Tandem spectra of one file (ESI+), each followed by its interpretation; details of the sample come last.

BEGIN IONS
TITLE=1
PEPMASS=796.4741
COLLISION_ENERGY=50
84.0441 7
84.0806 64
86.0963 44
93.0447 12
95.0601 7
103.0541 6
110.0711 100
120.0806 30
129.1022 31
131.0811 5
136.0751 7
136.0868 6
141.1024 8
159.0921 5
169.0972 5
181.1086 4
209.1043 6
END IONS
Small ions: 141.1024 C7H13N2O+, 136.0868 C7H10N3+, 136.0751 C8H10NO+, 129.1022 C6H13N2O+, 120.0806 C8H10N+, 110.0711 C5H8N3+, 103.0541 C8H7+, 95.0601 C5H7N2+, 93.0447 C5H5N2+, 86.0963 C5H12N+, 84.0806 C5H10N+, 84.0441 C4H6NO+. Possible markers: 120.0806 (phenylalanine immonium), 110.0711 (histidine immonium), 86.0963 (leucine or isoleucine immonium). The spectrum may be mixed. Retention time: 17.2 min.

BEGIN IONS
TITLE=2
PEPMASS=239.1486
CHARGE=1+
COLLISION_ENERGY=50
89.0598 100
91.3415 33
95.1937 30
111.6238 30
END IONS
Composition C10H23O6+; not identified further. A better scan would help confirm this. Retention time: 17.4 min.
Ranked candidates for C10H22O6 [M+H]+: pentaethylene glycol, OCCOCCOCCOCCOCCO: 25%; other: 75%
Peaks: 89.0598: C4H9O2+ (C6H14O4 lost)

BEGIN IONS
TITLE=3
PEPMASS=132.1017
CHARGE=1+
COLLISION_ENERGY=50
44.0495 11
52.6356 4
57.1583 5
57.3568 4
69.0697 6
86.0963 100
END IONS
[M+H]+ of C6H13NO2; probably Leucine, CC(C)CC(N)C(=O)O or a near isomer. Class: Carboxylic acids and derivatives. Retention time: 17.5 min.
Ranked candidates for C6H13NO2 [M+H]+: Leucine, CC(C)CC(N)C(=O)O: 82%; other: 18%
Peaks: 44.0495: C2H6N+ (C4H8O2 lost); 69.0697: C5H9+ (CH5NO2 lost); 86.0963: C5H12N+ (CH2O2 lost)

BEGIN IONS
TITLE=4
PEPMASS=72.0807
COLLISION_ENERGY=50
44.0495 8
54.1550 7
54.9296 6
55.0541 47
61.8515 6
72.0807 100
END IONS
Ion C4H10N+, likely [M+H]+ of C4H9N; structure open. Retention time: 17.5 min.
Ranked candidates for C4H9N [M+H]+: Pyrrolidine, C1CCNC1: 18%; other: 82%
Peaks: 44.0495: C2H6N+ (C2H4 lost); 55.0541: C4H7+ (NH3 lost); 72.0807: precursor

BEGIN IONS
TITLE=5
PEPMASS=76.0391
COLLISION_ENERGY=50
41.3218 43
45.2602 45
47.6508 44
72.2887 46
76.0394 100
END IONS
Composition C2H6NO2+; not identified further. A better scan would help confirm this. Much of the strong signal is not assigned to this ion. Retention time: 17.5 min.

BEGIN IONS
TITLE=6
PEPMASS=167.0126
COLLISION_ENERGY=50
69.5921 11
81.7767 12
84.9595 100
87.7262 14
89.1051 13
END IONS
Reads as inorganic or metal-containing ion. A better scan would help confirm this. Retention time: 17.5 min.

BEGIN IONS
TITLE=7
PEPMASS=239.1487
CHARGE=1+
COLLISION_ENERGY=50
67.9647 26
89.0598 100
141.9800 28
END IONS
Ion C10H23O6+, likely [M+H]+ of C10H22O6; structure open. Retention time: 17.5 min.
Ranked candidates for C10H22O6 [M+H]+: pentaethylene glycol, OCCOCCOCCOCCOCCO: 48%; other: 52%
Peaks: 89.0598: C4H9O2+ (C6H14O4 lost)

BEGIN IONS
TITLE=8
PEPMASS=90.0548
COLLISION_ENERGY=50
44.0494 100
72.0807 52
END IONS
[M+H]+ of C3H7NO2; best candidate, uncertain: Alanine, CC(N)C(=O)O. Retention time: 17.5 min.
Ranked candidates for C3H7NO2 [M+H]+: Alanine, CC(N)C(=O)O: 50%; Sarcosine, CNCC(=O)O: 13%; other: 37%
Peaks: 44.0494: C2H6N+ (CH2O2 lost)

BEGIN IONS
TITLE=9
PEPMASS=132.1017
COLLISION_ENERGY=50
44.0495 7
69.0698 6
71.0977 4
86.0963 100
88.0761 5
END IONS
[M+H]+ of C6H13NO2; probably Leucine, CC(C)CC(N)C(=O)O or a near isomer. Class: Carboxylic acids and derivatives. Retention time: 17.5 min.
Ranked candidates for C6H13NO2 [M+H]+: Leucine, CC(C)CC(N)C(=O)O: 82%; other: 18%
Peaks: 44.0495: C2H6N+ (C4H8O2 lost); 69.0698: C5H9+ (CH5NO2 lost); 86.0963: C5H12N+ (CH2O2 lost); 88.0761: C4H10NO+ (C2H4O lost)

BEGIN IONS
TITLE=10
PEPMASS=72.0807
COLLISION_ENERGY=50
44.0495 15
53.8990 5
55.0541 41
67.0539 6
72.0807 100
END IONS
Ion C4H10N+, likely [M+H]+ of C4H9N; structure open. Retention time: 17.6 min.
Ranked candidates for C4H9N [M+H]+: Pyrrolidine, C1CCNC1: 30%; cyclopropylmethanamine, NCC1CC1: 4%; other: 66%
Peaks: 44.0495: C2H6N+ (C2H4 lost); 55.0541: C4H7+ (NH3 lost); 72.0807: precursor

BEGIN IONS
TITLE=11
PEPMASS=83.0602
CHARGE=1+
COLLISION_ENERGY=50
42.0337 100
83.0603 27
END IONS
Composition C4H7N2+; not identified further. A better scan would help confirm this. Retention time: 17.6 min.
Peaks: 42.0337: C2H4N+ (C2H3N lost); 83.0603: precursor

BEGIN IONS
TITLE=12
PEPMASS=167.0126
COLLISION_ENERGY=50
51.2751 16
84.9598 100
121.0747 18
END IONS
Reads as inorganic or metal-containing ion. A better scan would help confirm this. The spectrum may be mixed. Retention time: 17.6 min.

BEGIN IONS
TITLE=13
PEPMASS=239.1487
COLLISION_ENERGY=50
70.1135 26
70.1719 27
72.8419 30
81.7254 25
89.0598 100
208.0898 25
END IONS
Composition C10H23O6+; not identified further. A better scan would help confirm this. Much of the strong signal is not assigned to this ion. Retention time: 17.6 min.

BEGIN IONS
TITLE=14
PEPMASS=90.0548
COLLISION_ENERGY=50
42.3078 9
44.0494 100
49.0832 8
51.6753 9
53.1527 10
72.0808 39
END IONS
[M+H]+ of C3H7NO2; best candidate, uncertain: Alanine, CC(N)C(=O)O. Class: Carboxylic acids and derivatives. Retention time: 17.6 min.
Ranked candidates for C3H7NO2 [M+H]+: Alanine, CC(N)C(=O)O: 51%; Sarcosine, CNCC(=O)O: 13%; other: 36%
Peaks: 44.0494: C2H6N+ (CH2O2 lost)

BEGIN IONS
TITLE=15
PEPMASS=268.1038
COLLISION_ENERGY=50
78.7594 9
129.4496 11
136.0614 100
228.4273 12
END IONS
Composition C10H14N5O4+; not identified further. A better scan would help confirm this. Retention time: 17.6 min.
Ranked candidates for C10H13N5O4 [M+H]+: 2-(hydroxymethyl)-5-(2-imino-1H-purin-9-yl)oxolane-3,4-diol, N=c1nc2c(c[nH]1)ncn2C1OC(CO)C(O)C1O: 12%; Adenosine, Nc1ncnc2c1ncn2C1OC(CO)C(O)C1O: 4%; 2-(6-aminopurin-9-yl)oxane-3,4,5-triol, Nc1ncnc2c1ncn2C1OCC(O)C(O)C1O: 3%; other: 81%
Peaks: 136.0614: C5H6N5+ (C5H8O4 lost)

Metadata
Organism: Homo sapiens (uninfected)
Instrument: Thermo Orbitrap Exploris 240
Run details: time: 12 h; health: uninfected; material: red blood cells; treatment: vehicle (DMSO); chromatography: HILIC; Atlantis Premier BEH Z-HILIC (100 x 2.1mm, 1.7um)
Data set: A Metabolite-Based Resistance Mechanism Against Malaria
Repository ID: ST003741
